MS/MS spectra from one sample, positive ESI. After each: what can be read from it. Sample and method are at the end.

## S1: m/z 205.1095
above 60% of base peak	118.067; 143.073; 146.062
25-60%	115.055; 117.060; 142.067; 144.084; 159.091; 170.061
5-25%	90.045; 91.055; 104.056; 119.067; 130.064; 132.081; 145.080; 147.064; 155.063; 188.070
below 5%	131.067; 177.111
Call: Likely calcium adduct ion: CaC6H19N3O2+. (p = 0.71). It comes off at 106 s.

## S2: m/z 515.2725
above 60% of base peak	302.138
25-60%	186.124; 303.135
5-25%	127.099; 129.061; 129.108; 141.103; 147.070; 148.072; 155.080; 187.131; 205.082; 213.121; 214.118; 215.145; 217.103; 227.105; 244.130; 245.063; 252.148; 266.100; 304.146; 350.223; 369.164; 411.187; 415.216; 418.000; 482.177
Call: Best ion formula, uncertain: C27H39N4O4S+. This scan alone may not settle the call. (p = 0.69). It comes off at 107 s.
Chance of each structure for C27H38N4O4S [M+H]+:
- Cc1ncsc1-c1ccc(CNC(=O)C2CCCN2C(=O)C(NC(=O)OC(C)(C)C)C(C)(C)C)cc1 0.24
- none of these 0.76
Annotated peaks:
- 411.187 C22H27N4O2S+
- 302.138 C17H20NO4+
- 266.100 C17H16NS+
- 252.148 C16H18N3+
- 245.063 C14H13O2S+
- 244.130 C10H18N3O4+
- 214.118 C9H16N3O3+
- 213.121 C10H17N2O3+
- 205.082 C11H13N2S+
- 186.124 C8H16N3O2+
- 155.080 C7H11N2O2+
- 148.072 C4H10N3O3+
- 147.070 C4H11N4S+
- 141.103 C7H13N2O+
- 127.099 C5H11N4+

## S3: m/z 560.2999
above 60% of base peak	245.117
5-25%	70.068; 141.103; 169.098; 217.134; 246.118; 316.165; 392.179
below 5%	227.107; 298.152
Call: Likely formula C24H41N5O10 ([M+H]+, ion C24H42N5O10+). This scan alone may not settle the call. (p = 0.73). It comes off at 139 s.
Chance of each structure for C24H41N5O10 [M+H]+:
- CCC(C)C(NC(=O)C(CCC(=O)O)NC(=O)C(N)C(C)O)C(=O)N1CCCC1C(=O)NC(C(=O)O)C(C)O (in silico) 0.09
- CC(C)CC(NC(=O)C(CCC(=O)O)NC(=O)C(N)C(C)O)C(=O)N1CCCC1C(=O)NC(C(=O)O)C(C)O (in silico) 0.05
- none of these 0.86
Annotated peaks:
- 392.179 C14H26N5O8+
- 316.165 C12H22N5O5+
- 245.117 C15H17O3+
- 227.107 C15H15O2+
- 217.134 C13H17N2O+
- 169.098 C8H13N2O2+
- 141.103 C7H13N2O+

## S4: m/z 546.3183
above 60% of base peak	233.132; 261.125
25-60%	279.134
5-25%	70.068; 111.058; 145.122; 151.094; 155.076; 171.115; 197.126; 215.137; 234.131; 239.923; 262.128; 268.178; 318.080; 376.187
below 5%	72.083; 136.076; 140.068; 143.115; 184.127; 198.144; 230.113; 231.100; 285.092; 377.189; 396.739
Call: Best ion formula, uncertain: C29H44N3O7+. (p = 0.60). It comes off at 144 s.
Annotated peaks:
- 376.187 C19H26N3O5+
- 285.092 C20H13O2+
- 279.134 C14H19N2O4+
- 234.131 C10H20NO5+
- 233.132 C18H17+
- 231.100 C14H15O3+
- 230.113 C9H16N3O4+
- 215.137 C10H19N2O3+
- 171.115 C13H15+
- 145.122 C8H17O2+
- 136.076 C8H10NO+

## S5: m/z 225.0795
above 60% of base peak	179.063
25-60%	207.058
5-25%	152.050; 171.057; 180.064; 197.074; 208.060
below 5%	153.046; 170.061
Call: Best ion formula, uncertain: C12H9N4O+. Much of the strong signal is not assigned to this ion. It comes off at 203 s.

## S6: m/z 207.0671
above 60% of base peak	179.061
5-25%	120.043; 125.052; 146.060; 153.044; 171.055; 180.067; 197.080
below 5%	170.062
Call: Best ion formula, uncertain: C12H7N4+. This ion alone may not settle the call. It comes off at 204 s.

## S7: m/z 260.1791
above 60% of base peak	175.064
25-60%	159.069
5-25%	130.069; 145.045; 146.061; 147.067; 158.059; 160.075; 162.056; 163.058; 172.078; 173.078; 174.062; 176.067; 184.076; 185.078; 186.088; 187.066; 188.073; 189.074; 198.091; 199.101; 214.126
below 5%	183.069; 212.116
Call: Best ion formula, uncertain: C15H22N3O+. The call may need more than this one scan. It comes off at 218 s.

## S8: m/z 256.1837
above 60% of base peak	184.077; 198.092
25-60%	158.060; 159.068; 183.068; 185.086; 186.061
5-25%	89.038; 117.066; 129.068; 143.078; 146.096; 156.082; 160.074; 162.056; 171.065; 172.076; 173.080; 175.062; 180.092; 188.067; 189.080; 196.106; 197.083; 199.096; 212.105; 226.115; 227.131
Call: Likely calcium adduct ion: CaC12H28N2O+. This scan alone may not settle the call. (p = 0.71). It comes off at 233 s.

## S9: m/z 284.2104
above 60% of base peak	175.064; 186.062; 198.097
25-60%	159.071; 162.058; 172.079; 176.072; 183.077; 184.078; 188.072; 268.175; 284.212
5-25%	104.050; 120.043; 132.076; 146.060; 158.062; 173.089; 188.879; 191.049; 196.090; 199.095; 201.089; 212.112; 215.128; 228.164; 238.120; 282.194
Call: Likely calcium adduct ion: CaC14H32N2O+. This scan alone may not settle the call. (p = 0.79). It comes off at 246 s.

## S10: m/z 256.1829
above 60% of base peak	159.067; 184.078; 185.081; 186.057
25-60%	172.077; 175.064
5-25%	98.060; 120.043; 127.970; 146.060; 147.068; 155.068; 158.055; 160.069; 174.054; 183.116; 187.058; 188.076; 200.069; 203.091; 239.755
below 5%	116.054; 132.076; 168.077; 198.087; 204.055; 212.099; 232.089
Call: Likely calcium adduct ion: CaC12H28N2O+. This scan alone may not settle the call. (p = 0.58). It comes off at 253 s.

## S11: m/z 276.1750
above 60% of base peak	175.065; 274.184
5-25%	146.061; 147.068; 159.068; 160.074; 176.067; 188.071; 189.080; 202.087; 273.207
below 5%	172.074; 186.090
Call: Likely calcium adduct ion: CaC16H28O+. This scan alone may not settle the call. (p = 0.59). It comes off at 255 s.

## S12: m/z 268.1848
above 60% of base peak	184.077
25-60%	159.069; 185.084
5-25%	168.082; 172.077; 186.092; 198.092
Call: Likely calcium adduct ion: CaC13H28N2O+. (p = 0.77). It comes off at 260 s.

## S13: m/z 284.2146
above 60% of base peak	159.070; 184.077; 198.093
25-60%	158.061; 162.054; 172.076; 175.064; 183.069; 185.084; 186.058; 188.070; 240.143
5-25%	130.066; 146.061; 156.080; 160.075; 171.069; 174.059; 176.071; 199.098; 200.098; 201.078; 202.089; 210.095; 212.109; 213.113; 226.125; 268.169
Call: Likely calcium adduct ion: CaC14H32N2O+. (p = 0.91). It comes off at 264 s.

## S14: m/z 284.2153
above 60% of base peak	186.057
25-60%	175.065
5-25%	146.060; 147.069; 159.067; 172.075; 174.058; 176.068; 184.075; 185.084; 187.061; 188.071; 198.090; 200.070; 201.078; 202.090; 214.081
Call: Likely calcium adduct ion: CaC14H32N2O+. (p = 0.84). It comes off at 287 s.

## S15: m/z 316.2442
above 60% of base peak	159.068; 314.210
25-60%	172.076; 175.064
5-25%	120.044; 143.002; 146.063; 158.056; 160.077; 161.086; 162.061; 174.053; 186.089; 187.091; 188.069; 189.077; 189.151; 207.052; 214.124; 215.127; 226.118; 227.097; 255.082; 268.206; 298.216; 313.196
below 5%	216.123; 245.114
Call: Likely calcium adduct ion: CaC15H36N2O2+. This scan alone may not settle the call. (p = 0.59). It comes off at 314 s.

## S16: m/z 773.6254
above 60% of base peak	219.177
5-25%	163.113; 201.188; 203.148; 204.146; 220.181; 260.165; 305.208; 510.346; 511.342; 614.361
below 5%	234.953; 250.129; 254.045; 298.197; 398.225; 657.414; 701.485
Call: Best ion formula, uncertain: C55H81O2+. (p = 0.58). It comes off at 413 s.
Chance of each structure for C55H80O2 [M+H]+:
- Cc1c(C(C)(C)C)cc(Cc2c(C)c(Cc3cc(C(C)(C)C)c(O)c(C(C)(C)C)c3)c(C)c(Cc3cc(C(C)(C)C)c(O)c(C(C)(C)C)c3)c2C)cc1C(C)(C)C 0.44
- none of these 0.56
Annotated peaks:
- 219.177 C15H23O+
- 163.113 C11H15O+

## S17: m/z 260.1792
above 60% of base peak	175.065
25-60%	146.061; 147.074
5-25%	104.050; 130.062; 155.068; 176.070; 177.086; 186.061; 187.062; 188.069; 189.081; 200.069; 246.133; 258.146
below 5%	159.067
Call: Likely calcium adduct ion: CaC11H28N2O2+. (p = 0.64). It comes off at 430 s.

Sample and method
Organism: Pseudomonas aeruginosa
Acquired on: microTOF LC
Extract: ethyl acetate/methanol
Strain: PA14
Genotype: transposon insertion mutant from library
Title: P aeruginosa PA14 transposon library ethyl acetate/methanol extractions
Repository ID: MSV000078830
